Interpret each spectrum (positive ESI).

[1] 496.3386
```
[496.3381:352] (C24H51NO7P+ (precursor))
[313.2737:95] (C19H37O3+)
[186.0788:30]
[185.0764:74]
[184.0733:1000] (C5H15NO4P+)
[125.0010:67]
```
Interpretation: The ion is C24H51NO7P+. Likely class: Glycerophospholipids. A better scan would help confirm this. Confidence 0.93. Retention time: 401 s.

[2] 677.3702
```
[677.3701:1000] (C31H58NaO14+ (precursor))
[515.3209:160]
[299.1431:56] (C22H19O+)
[266.1451:64]
[117.0913:36] (C6H13O2+)
```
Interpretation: Ion formula probably C31H58NaO14+. Confidence 0.64. Retention time: 401 s.
Candidates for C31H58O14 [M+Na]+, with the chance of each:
- DGMG(0:0/16:0), CCCCCCCCCCCCCCCC(=O)OC(CO)COC1OC(COC2OC(CO)C(O)C(O)C2O)C(O)C(O)C1O 0.23
- something else 0.77

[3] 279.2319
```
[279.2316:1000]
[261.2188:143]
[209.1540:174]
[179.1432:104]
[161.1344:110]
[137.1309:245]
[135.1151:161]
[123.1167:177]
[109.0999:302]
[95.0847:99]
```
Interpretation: The ion is C18H31O2+. A better scan would help confirm this. Retention time: 404 s.

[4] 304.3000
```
[304.2987:1000] (C21H38N+ (precursor))
[213.2482:51]
[212.2364:103] (C14H30N+ (loss of C7H8))
[91.0557:43]
```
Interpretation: The ion is C21H38N+. A better scan would help confirm this. Confidence 0.98. Retention time: 404 s.

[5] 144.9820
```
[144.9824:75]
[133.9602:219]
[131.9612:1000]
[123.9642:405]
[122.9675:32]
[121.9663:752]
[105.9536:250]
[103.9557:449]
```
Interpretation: Likely inorganic or metal-containing ion. Confidence 0.80. Retention time: 404 s.

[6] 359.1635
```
[359.1645:1000] (C16H27N2O5S+ (precursor))
[341.1525:72] (C16H25N2O4S+ (loss of H2O))
[323.1423:78] (C16H23N2O3S+ (loss of 2 H2O))
[297.1484:93]
[295.1485:329] (C15H23N2O2S+ (loss of CH2O2 + H2O))
[287.1006:87]
[241.1008:55] (C11H17N2O2S+)
[227.0859:59] (C10H15N2O2S+)
[213.0707:65]
[199.0549:58]
```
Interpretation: Tentatively O=C(O)CCCCCC(CCCC1SCC2NC(=O)NC21)C(=O)O (C16H26N2O5S, [M+H]+). Confidence 0.61. Retention time: 405 s.
Candidates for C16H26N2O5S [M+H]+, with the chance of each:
- O=C(O)CCCCCC(CCCC1SCC2NC(=O)NC21)C(=O)O 0.61
- something else 0.39

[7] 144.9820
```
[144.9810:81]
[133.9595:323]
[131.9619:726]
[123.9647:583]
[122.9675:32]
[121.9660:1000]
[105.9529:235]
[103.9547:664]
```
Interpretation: Likely inorganic or metal-containing ion. Confidence 0.80. Retention time: 408 s.

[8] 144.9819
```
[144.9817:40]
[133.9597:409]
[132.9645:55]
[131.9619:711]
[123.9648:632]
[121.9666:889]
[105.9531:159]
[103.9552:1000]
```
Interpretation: Likely inorganic or metal-containing ion. Confidence 0.80. Retention time: 418 s.

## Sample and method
Species: Homo sapiens
Acquired on: maXis
Study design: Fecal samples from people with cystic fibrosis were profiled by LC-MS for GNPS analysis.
Clinical group: cystic fibrosis
Material: feces
Study: CF Fecal study
